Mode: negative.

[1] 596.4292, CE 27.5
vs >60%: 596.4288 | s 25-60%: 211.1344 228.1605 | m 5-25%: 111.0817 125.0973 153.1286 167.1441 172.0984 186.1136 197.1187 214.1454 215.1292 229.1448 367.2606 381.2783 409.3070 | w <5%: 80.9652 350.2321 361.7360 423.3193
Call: Ranked ion formulas (unconfirmed): C32H58N3O7- (89% of fragment height). Fragments with one fitting formula: 172.0984 C8H14NO3-, 167.1441 C11H19O-, 153.1286 C10H17O-, 125.0973 C8H13O-, 111.0817 C7H11O-.

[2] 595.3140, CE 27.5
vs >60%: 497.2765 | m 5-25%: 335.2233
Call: Ion formula probably C31H47O11-. Class: Prenol lipids. (p = 0.80).
Peak formulas, by exact mass: 497.2765 = C26H41O9- | 335.2233 = C20H31O4-

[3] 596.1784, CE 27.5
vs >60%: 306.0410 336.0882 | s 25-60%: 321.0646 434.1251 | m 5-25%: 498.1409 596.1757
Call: Ranked ion formulas (unconfirmed): C30H30NO12- (100% of fragment height). Mass differences fit C6H10O5 to 434.1251.

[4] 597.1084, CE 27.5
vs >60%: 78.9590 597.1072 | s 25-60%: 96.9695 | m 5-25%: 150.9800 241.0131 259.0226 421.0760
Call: Ranked ion formulas (unconfirmed): C18H30O20P- (91% of fragment height). Assuming C18H30O20P-: peaks explained: 421.0760 C12H22O14P-, 259.0226 C6H12O9P-, 241.0131 C6H10O8P-, 150.9800 C3H4O5P-, 96.9695 H2O4P-, 78.9590 O3P-. Mass differences fit C6H8O6 to 421.0760.

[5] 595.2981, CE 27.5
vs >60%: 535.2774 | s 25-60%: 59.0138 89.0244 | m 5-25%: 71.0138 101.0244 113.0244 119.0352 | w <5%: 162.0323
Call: Ion formula probably C27H47O14-. (p = 0.68).
Peak formulas, by exact mass: 535.2774 = C25H43O12- | 119.0352 = C4H7O4- | 113.0244 = C5H5O3- | 101.0244 = C4H5O3- | 89.0244 = C3H5O3- | 71.0138 = C3H3O2- | 59.0138 = C2H3O2-

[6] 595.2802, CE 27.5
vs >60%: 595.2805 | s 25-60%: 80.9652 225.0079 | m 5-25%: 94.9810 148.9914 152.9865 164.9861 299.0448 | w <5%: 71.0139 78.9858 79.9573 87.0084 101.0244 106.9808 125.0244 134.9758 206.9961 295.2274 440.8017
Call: A weak lead: SQMG 18:2;O, C27H48O12S, [M-H]-. (p = 0.51).
Peak formulas, by exact mass: 595.2805 = C27H47O12S- (precursor) | 299.0448 = C9H15O9S- | 295.2274 = C18H31O3- | 225.0079 = C6H9O7S- | 206.9961 = C6H7O6S- | 164.9861 = C4H5O5S- | 152.9865 = C3H5O5S- | 148.9914 = C4H5O4S- | 134.9758 = C3H3O4S- | 125.0244 = C6H5O3- | 106.9808 = C2H3O3S- | 101.0244 = C4H5O3- | 94.9810 = CH3O3S- | 87.0084 = C3H3O3- | 80.9652 = HO3S- | 78.9858 = CH3O2S- | 71.0139 = C3H3O2-

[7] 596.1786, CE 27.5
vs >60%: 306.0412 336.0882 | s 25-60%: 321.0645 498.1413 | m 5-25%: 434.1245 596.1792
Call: Ranked ion formulas (unconfirmed): C30H30NO12- (100% of fragment height). Mass differences fit C6H10O5 to 434.1245.

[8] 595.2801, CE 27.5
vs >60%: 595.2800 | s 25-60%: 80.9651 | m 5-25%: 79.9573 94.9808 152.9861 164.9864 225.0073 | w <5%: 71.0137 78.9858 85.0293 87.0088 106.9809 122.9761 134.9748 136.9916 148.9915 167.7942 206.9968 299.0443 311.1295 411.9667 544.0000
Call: A weak lead: SQMG 18:2;O, C27H48O12S, [M-H]-. (p = 0.51).
Peak formulas, by exact mass: 595.2800 = C27H47O12S- (precursor) | 311.1295 = C19H19O4- | 299.0443 = C9H15O9S- | 225.0073 = C6H9O7S- | 206.9968 = C6H7O6S- | 164.9864 = C4H5O5S- | 152.9861 = C3H5O5S- | 148.9915 = C4H5O4S- | 136.9916 = C3H5O4S- | 122.9761 = C2H3O4S- | 106.9809 = C2H3O3S- | 94.9808 = CH3O3S- | 87.0088 = C3H3O3- | 85.0293 = C4H5O2- | 80.9651 = HO3S- | 78.9858 = CH3O2S- | 71.0137 = C3H3O2-

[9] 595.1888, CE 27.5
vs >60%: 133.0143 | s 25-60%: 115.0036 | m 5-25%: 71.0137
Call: Ranked ion formulas (unconfirmed): C24H35O17- (100% of fragment height). Assuming C24H35O17-: assigned ions: 133.0143 C4H5O5-, 115.0036 C4H3O4-, 71.0137 C3H3O2-.

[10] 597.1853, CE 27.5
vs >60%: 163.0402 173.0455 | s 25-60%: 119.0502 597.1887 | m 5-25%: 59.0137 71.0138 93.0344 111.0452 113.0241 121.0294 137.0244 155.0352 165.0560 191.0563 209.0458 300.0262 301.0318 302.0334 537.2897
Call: Fragments with one fitting formula: 155.0352 C7H7O4-, 113.0241 C5H5O3-, 111.0452 C6H7O2-, 93.0344 C6H5O-, 71.0138 C3H3O2-, 59.0137 C2H3O2-.

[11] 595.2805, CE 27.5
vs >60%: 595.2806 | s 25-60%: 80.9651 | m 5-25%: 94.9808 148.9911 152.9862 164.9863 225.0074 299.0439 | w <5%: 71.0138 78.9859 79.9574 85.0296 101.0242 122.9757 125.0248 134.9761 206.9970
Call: A weak lead: SQMG 18:2;O, C27H48O12S, [M-H]-. (p = 0.51).
Peak formulas, by exact mass: 595.2806 = C27H47O12S- (precursor) | 299.0439 = C9H15O9S- | 225.0074 = C6H9O7S- | 206.9970 = C6H7O6S- | 164.9863 = C4H5O5S- | 152.9862 = C3H5O5S- | 148.9911 = C4H5O4S- | 134.9761 = C3H3O4S- | 125.0248 = C6H5O3- | 122.9757 = C2H3O4S- | 101.0242 = C4H5O3- | 94.9808 = CH3O3S- | 85.0296 = C4H5O2- | 80.9651 = HO3S- | 78.9859 = CH3O2S- | 71.0138 = C3H3O2-

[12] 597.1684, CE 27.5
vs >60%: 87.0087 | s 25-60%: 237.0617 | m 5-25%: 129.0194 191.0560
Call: Ranked ion formulas (unconfirmed): C23H33O18- (95% of fragment height); C24H29N4O14- (100% of fragment height). Assuming C23H33O18-: main product ions: 237.0617 C8H13O8-, 191.0560 C7H11O6-, 129.0194 C5H5O4-, 87.0087 C3H3O3-.

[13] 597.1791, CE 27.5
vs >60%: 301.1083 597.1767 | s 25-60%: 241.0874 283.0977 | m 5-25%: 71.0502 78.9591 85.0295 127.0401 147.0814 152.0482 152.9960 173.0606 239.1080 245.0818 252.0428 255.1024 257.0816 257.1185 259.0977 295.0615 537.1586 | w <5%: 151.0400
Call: Ranked ion formulas (unconfirmed): C20H38O18P- (100% of fragment height). Mass differences fit C2H4O2 to 537.1586. Fragments with one fitting formula: 127.0401 C6H7O3-, 85.0295 C4H5O2-, 71.0502 C4H7O-.

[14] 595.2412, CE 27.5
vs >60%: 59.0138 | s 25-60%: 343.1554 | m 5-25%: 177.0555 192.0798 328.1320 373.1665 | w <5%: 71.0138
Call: Ranked ion formulas (unconfirmed): C33H34F3N2O5- (100% of fragment height); C29H39O13- (92% of fragment height). The first would be C33H35F3N2O5 as [M-H]-. Assuming C33H34F3N2O5-: peaks explained: 343.1554 C20H23O5-, 328.1320 C20H17F3N-, 177.0555 C10H9O3-, 71.0138 C3H3O2-, 59.0138 C2H3O2-.

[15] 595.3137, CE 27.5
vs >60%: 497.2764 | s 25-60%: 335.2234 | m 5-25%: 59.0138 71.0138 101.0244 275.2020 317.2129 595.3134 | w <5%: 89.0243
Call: Ion formula probably C31H47O11-. (p = 0.80).
Peak formulas, by exact mass: 595.3134 = C31H47O11- (precursor) | 497.2764 = C26H41O9- | 335.2234 = C20H31O4- | 317.2129 = C20H29O3- | 275.2020 = C18H27O2- | 101.0244 = C4H5O3- | 89.0243 = C3H5O3- | 71.0138 = C3H3O2- | 59.0138 = C2H3O2-

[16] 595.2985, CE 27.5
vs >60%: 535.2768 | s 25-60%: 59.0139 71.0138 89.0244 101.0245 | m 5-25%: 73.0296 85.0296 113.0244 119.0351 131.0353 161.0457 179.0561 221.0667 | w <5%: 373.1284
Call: Ion formula probably C27H47O14-. (p = 0.68).
Peak formulas, by exact mass: 535.2768 = C25H43O12- | 221.0667 = C8H13O7- | 179.0561 = C6H11O6- | 161.0457 = C6H9O5- | 131.0353 = C5H7O4- | 119.0351 = C4H7O4- | 113.0244 = C5H5O3- | 101.0245 = C4H5O3- | 89.0244 = C3H5O3- | 85.0296 = C4H5O2- | 73.0296 = C3H5O2- | 71.0138 = C3H3O2- | 59.0139 = C2H3O2-

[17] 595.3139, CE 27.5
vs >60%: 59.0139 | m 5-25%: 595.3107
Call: Ranked ion formulas (unconfirmed): C31H47O11- (73% of fragment height). Fragments with one fitting formula: 59.0139 C2H3O2-.

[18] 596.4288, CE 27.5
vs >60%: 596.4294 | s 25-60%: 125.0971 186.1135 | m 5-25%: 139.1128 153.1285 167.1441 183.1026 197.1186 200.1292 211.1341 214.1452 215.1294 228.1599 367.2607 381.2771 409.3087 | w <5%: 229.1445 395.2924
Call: Ranked ion formulas (unconfirmed): C30H63NO8P- (98% of fragment height); C32H58N3O7- (98% of fragment height). Assuming C30H63NO8P-: assigned ions: 409.3087 C21H46O5P-, 395.2924 C20H44O5P-, 381.2771 C19H42O5P-, 367.2607 C18H40O5P-, 229.1445 C12H21O4-, 228.1599 C12H22NO3-, 215.1294 C11H19O4-, 214.1452 C11H20NO3-, 211.1341 C12H19O3-, 200.1292 C10H18NO3-, 197.1186 C11H17O3-, 186.1135 C9H16NO3-, 183.1026 C10H15O3-, 167.1441 C11H19O-, 153.1285 C10H17O-, 139.1128 C9H15O-, 125.0971 C8H13O-.

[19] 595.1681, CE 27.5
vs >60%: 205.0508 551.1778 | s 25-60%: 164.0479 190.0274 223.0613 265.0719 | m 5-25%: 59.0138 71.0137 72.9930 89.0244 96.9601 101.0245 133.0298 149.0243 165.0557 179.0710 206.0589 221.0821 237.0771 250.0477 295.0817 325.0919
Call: Ion C27H31O15-, likely [M-H]- of C27H32O15; structure open. (p = 0.78).
Peak formulas, by exact mass: 551.1778 = C26H31O13- | 325.0919 = C15H17O8- | 295.0817 = C14H15O7- | 265.0719 = C13H13O6- | 237.0771 = C12H13O5- | 223.0613 = C11H11O5- | 221.0821 = C12H13O4- | 206.0589 = C11H10O4-• | 205.0508 = C11H9O4- | 190.0274 = C10H6O4-• | 179.0710 = C10H11O3- | 165.0557 = C9H9O3- | 164.0479 = C9H8O3-• | 149.0243 = C8H5O3- | 133.0298 = C8H5O2- | 101.0245 = C4H5O3- | 89.0244 = C3H5O3- | 72.9930 = C2HO3- | 71.0137 = C3H3O2- | 59.0138 = C2H3O2-

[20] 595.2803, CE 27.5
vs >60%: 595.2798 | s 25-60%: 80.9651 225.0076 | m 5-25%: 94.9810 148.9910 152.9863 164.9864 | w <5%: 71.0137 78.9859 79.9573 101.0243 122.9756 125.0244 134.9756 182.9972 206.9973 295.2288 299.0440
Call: A weak lead: SQMG 18:2;O, C27H48O12S, [M-H]-. (p = 0.51).
Peak formulas, by exact mass: 595.2798 = C27H47O12S- (precursor) | 299.0440 = C9H15O9S- | 295.2288 = C18H31O3- | 225.0076 = C6H9O7S- | 206.9973 = C6H7O6S- | 182.9972 = C4H7O6S- | 164.9864 = C4H5O5S- | 152.9863 = C3H5O5S- | 148.9910 = C4H5O4S- | 134.9756 = C3H3O4S- | 125.0244 = C6H5O3- | 122.9756 = C2H3O4S- | 101.0243 = C4H5O3- | 94.9810 = CH3O3S- | 80.9651 = HO3S- | 78.9859 = CH3O2S- | 71.0137 = C3H3O2-

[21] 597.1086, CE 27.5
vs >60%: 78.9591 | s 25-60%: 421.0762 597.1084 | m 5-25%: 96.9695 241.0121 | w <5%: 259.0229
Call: Ranked ion formulas (unconfirmed): C18H30O20P- (100% of fragment height). The first would be C18H31O20P as [M-H]-. Assuming C18H30O20P-: peaks explained: 421.0762 C12H22O14P-, 259.0229 C6H12O9P-, 241.0121 C6H10O8P-, 96.9695 H2O4P-, 78.9591 O3P-. Mass differences fit C6H8O6 to 421.0762.

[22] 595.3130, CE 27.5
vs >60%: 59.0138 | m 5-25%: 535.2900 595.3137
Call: Ion formula probably C31H47O11-. (p = 0.78).
Peak formulas, by exact mass: 595.3137 = C31H47O11- (precursor) | 535.2900 = C29H43O9- | 59.0138 = C2H3O2-

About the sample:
Study organism: Coptis chinensis
Instrument: Q Exactive
Study: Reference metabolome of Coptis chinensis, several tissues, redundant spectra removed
